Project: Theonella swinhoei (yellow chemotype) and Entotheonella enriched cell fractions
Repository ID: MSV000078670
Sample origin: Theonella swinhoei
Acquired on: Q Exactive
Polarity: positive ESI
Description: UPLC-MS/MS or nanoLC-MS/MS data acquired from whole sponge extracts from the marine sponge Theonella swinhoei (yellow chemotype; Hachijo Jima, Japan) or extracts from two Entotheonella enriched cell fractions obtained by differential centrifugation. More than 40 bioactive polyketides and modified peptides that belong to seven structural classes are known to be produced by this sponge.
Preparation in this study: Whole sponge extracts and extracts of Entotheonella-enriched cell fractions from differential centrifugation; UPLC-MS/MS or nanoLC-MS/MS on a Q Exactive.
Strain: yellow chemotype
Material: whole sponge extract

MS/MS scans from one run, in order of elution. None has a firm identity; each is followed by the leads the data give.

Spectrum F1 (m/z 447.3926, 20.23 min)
57.0703 999 C4H9+
71.0857 991 C5H11+
82.9892 789 H4O3P+
85.1011 556 C6H13+
92.0441 74
72.0890 45
86.1044 39
58.0735 31
99.1162 24
Call: Likely formula C26H55O3P ([M+H]+, ion C26H56O3P+). Estimated probability 0.88.
Chance of each structure for C26H55O3P [M+H]+: ditridecyl hydrogen phosphite, CCCCCCCCCCCCCOP(O)OCCCCCCCCCCCCC 30% | bis(11-methyldodecyl) hydrogen phosphite, CC(C)CCCCCCCCCCOP(O)OCCCCCCCCCCC(C)C 7% | octyl bis(3,5,5-trimethylhexyl) phosphite, CCCCCCCCOP(OCCC(C)CC(C)(C)C)OCCC(C)CC(C)(C)C 4% | decyl dioctyl phosphite, CCCCCCCCCCOP(OCCCCCCCC)OCCCCCCCC 4% | CC(C)CCCCCCCOP(OCCCCCC(C)C)OCCCCCC(C)C (in silico) 3% | something else 52%

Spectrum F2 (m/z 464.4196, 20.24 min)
71.0857 999 C5H11+
57.0703 816 C4H9+
82.9892 762 H4O3P+
85.1011 590 C6H13+
385.2903 187
72.0891 65
58.0735 50
110.8853 38
69.0702 35
75.0876 34
Call: Best ion formula, uncertain: C26H59NO3P+. This ion alone may not settle the call. Estimated probability 0.89.

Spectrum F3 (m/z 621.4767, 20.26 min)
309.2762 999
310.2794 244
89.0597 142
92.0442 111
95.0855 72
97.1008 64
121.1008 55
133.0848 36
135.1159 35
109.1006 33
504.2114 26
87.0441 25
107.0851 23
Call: Fragments with one fitting formula: 121.1008 C9H13+, 97.1008 C7H13+, 95.0855 C7H11+, 89.0597 C4H9O2+.

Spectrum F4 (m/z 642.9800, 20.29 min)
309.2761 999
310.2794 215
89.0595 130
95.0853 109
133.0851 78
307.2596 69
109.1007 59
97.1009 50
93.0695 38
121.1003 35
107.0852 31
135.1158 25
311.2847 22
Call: Fragments with one fitting formula: 133.0851 C6H13O3+, 109.1007 C8H13+, 95.0853 C7H11+, 89.0595 C4H9O2+.

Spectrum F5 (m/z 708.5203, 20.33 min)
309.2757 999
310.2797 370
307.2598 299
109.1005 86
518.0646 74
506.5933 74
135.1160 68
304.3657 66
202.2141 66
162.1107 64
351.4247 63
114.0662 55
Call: Fragments with one fitting formula: 135.1160 C10H15+, 109.1005 C8H13+.

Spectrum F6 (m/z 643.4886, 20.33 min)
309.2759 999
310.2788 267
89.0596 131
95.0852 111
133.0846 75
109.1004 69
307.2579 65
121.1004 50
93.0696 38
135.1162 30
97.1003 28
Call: Fragments with one fitting formula: 121.1004 C9H13+, 109.1004 C8H13+, 95.0852 C7H11+, 89.0596 C4H9O2+.

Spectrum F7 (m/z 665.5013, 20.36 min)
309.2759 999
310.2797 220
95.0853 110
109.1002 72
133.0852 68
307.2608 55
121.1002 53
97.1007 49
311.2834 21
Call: Fragments with one fitting formula: 133.0852 C6H13O3+, 121.1002 C9H13+, 109.1002 C8H13+, 95.0853 C7H11+.

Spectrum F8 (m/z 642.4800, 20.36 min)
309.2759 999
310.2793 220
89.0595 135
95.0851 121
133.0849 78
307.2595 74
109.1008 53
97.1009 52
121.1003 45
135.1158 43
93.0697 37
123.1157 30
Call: Formula candidates: C38H64N3O5+ (score 0.24, explains 84%); C34H70NNaO6P+ (score 0.12, explains 87%). Fragments with one fitting formula: 133.0849 C6H13O3+, 109.1008 C8H13+, 97.1009 C7H13+, 95.0851 C7H11+, 89.0595 C4H9O2+.

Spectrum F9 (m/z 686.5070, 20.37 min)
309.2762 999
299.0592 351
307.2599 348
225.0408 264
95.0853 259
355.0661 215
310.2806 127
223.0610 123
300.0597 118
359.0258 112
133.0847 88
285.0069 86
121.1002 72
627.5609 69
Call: Fragments with one fitting formula: 121.1002 C9H13+, 95.0853 C7H11+.

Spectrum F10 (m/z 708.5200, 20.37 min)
309.2762 999 C20H37O2+
307.2603 299
310.2789 228
133.0853 102
109.1005 82 C8H13+
678.6370 78
135.1154 72 C10H15+
108.8786 68
121.1004 63 C9H13+
173.0874 58
150.1573 58
168.0926 55
Call: Best ion formula, uncertain: C37H74NO11+. Estimated probability 0.66.
Chance of each structure for C37H70O11 [M+NH4]+: CCCCCCCCC=CCCCCCCCC(=O)OCCOCCOCCOCCOCCOCCOCCOCCC(=O)OCC (in silico) 14% | something else 86%

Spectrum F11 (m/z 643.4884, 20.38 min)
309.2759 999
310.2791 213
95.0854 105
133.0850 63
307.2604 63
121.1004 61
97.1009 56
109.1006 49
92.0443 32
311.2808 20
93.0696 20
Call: Fragments with one fitting formula: 133.0850 C6H13O3+, 121.1004 C9H13+, 97.1009 C7H13+, 95.0854 C7H11+.

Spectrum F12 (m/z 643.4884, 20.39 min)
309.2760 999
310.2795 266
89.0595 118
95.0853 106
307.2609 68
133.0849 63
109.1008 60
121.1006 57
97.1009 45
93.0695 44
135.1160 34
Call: Fragments with one fitting formula: 133.0849 C6H13O3+, 121.1006 C9H13+, 109.1008 C8H13+, 95.0853 C7H11+, 89.0595 C4H9O2+.

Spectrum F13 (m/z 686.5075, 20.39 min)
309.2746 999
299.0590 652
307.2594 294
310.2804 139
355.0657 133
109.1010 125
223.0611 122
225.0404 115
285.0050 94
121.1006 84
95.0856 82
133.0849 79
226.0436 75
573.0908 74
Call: Fragments with one fitting formula: 121.1006 C9H13+, 109.1010 C8H13+, 95.0856 C7H11+.

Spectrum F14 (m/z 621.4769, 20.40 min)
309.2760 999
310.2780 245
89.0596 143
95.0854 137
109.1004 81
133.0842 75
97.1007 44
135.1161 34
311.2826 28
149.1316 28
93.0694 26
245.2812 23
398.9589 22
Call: Fragments with one fitting formula: 109.1004 C8H13+, 95.0854 C7H11+, 89.0596 C4H9O2+.

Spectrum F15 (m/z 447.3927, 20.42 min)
71.0858 999 C5H11+
57.0703 956 C4H9+
82.9892 800 H4O3P+
85.1011 699 C6H13+
86.1046 74
72.0891 71
58.0736 32
69.0699 21
149.0218 21
Call: Likely formula C26H55O3P ([M+H]+, ion C26H56O3P+). Estimated probability 0.88.
Chance of each structure for C26H55O3P [M+H]+: ditridecyl hydrogen phosphite, CCCCCCCCCCCCCOP(O)OCCCCCCCCCCCCC 30% | bis(11-methyldodecyl) hydrogen phosphite, CC(C)CCCCCCCCCCOP(O)OCCCCCCCCCCC(C)C 7% | octyl bis(3,5,5-trimethylhexyl) phosphite, CCCCCCCCOP(OCCC(C)CC(C)(C)C)OCCC(C)CC(C)(C)C 4% | decyl dioctyl phosphite, CCCCCCCCCCOP(OCCCCCCCC)OCCCCCCCC 4% | CC(C)CCCCCCCOP(OCCCCCC(C)C)OCCCCCC(C)C (in silico) 3% | something else 52%

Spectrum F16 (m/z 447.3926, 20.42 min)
57.0703 999 C4H9+
71.0857 926 C5H11+
82.9892 800 H4O3P+
85.1011 616 C6H13+
86.1045 83
72.0890 64
92.0375 47
58.0735 34
Call: Likely formula C26H55O3P ([M+H]+, ion C26H56O3P+). Estimated probability 0.88.
Chance of each structure for C26H55O3P [M+H]+: ditridecyl hydrogen phosphite, CCCCCCCCCCCCCOP(O)OCCCCCCCCCCCCC 30% | bis(11-methyldodecyl) hydrogen phosphite, CC(C)CCCCCCCCCCOP(O)OCCCCCCCCCCC(C)C 7% | octyl bis(3,5,5-trimethylhexyl) phosphite, CCCCCCCCOP(OCCC(C)CC(C)(C)C)OCCC(C)CC(C)(C)C 4% | decyl dioctyl phosphite, CCCCCCCCCCOP(OCCCCCCCC)OCCCCCCCC 4% | CC(C)CCCCCCCOP(OCCCCCC(C)C)OCCCCCC(C)C (in silico) 3% | something else 52%

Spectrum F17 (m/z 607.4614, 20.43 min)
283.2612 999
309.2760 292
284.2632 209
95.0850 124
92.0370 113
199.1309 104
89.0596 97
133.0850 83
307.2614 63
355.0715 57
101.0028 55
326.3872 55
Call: Fragments with one fitting formula: 133.0850 C6H13O3+, 95.0850 C7H11+, 89.0596 C4H9O2+.

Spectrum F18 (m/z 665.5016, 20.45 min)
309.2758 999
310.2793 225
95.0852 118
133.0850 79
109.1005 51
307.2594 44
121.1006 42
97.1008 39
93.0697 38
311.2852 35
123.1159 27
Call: Fragments with one fitting formula: 133.0850 C6H13O3+, 109.1005 C8H13+, 95.0852 C7H11+.

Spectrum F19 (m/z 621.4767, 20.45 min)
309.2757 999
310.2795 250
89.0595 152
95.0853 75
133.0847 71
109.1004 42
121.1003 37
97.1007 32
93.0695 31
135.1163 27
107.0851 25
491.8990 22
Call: Fragments with one fitting formula: 95.0853 C7H11+, 89.0595 C4H9O2+. Often a marker: 89.0595 (polyethylene glycol unit); isomers are possible.

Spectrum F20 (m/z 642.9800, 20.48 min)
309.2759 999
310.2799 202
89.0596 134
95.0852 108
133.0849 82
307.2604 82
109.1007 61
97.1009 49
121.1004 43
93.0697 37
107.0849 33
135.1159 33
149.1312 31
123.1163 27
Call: Fragments with one fitting formula: 133.0849 C6H13O3+, 109.1007 C8H13+, 95.0852 C7H11+, 89.0596 C4H9O2+.

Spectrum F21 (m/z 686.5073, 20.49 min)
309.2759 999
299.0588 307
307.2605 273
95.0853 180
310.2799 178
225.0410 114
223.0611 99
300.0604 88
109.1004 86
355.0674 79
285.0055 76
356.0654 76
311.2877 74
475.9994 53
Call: Fragments with one fitting formula: 109.1004 C8H13+, 95.0853 C7H11+.

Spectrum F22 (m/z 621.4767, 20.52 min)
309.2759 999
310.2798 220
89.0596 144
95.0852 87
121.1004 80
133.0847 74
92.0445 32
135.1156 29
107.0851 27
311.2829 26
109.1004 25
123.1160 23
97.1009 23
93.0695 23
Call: Fragments with one fitting formula: 121.1004 C9H13+, 95.0852 C7H11+, 89.0596 C4H9O2+.

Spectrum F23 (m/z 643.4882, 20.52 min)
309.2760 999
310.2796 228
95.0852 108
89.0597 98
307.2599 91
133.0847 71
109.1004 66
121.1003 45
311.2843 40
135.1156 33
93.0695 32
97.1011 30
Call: Fragments with one fitting formula: 109.1004 C8H13+, 95.0852 C7H11+, 89.0597 C4H9O2+.

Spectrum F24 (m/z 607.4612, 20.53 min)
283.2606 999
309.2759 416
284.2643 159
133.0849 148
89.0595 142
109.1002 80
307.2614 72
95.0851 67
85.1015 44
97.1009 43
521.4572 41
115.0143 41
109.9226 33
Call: Fragments with one fitting formula: 109.1002 C8H13+, 95.0851 C7H11+, 89.0595 C4H9O2+.

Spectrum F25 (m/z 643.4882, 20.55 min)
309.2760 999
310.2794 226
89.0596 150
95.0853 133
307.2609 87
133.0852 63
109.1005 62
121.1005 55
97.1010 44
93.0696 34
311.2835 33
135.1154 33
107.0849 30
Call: Fragments with one fitting formula: 133.0852 C6H13O3+, 121.1005 C9H13+, 109.1005 C8H13+, 95.0853 C7H11+, 89.0596 C4H9O2+.

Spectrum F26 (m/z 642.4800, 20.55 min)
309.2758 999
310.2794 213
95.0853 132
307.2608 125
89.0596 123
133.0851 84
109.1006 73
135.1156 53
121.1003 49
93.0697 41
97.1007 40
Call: Formula candidates: C38H64N3O5+ (score 0.31, explains 85%); C34H70NNaO6P+ (score 0.12, explains 88%). Fragments with one fitting formula: 135.1156 C10H15+, 133.0851 C6H13O3+, 109.1006 C8H13+, 95.0853 C7H11+, 89.0596 C4H9O2+.

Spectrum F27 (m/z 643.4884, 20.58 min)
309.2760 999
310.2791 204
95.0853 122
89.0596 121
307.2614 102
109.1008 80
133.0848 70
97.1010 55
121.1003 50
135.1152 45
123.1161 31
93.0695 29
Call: Fragments with one fitting formula: 109.1008 C8H13+, 97.1010 C7H13+, 95.0853 C7H11+, 89.0596 C4H9O2+.

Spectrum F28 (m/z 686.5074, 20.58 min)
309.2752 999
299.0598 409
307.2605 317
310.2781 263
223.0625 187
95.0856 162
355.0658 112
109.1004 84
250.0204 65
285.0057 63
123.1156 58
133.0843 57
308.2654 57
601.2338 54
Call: Fragments with one fitting formula: 109.1004 C8H13+, 95.0856 C7H11+.

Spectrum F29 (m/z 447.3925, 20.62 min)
57.0703 999 C4H9+
71.0857 912 C5H11+
82.9892 731 H4O3P+
85.1011 597 C6H13+
58.0735 61
72.0889 34
86.1044 21
149.0218 20
Call: Likely formula C26H55O3P ([M+H]+, ion C26H56O3P+). Estimated probability 0.88.
Chance of each structure for C26H55O3P [M+H]+: ditridecyl hydrogen phosphite, CCCCCCCCCCCCCOP(O)OCCCCCCCCCCCCC 30% | bis(11-methyldodecyl) hydrogen phosphite, CC(C)CCCCCCCCCCOP(O)OCCCCCCCCCCC(C)C 7% | octyl bis(3,5,5-trimethylhexyl) phosphite, CCCCCCCCOP(OCCC(C)CC(C)(C)C)OCCC(C)CC(C)(C)C 4% | decyl dioctyl phosphite, CCCCCCCCCCOP(OCCCCCCCC)OCCCCCCCC 4% | CC(C)CCCCCCCOP(OCCCCCC(C)C)OCCCCCC(C)C (in silico) 3% | something else 52%
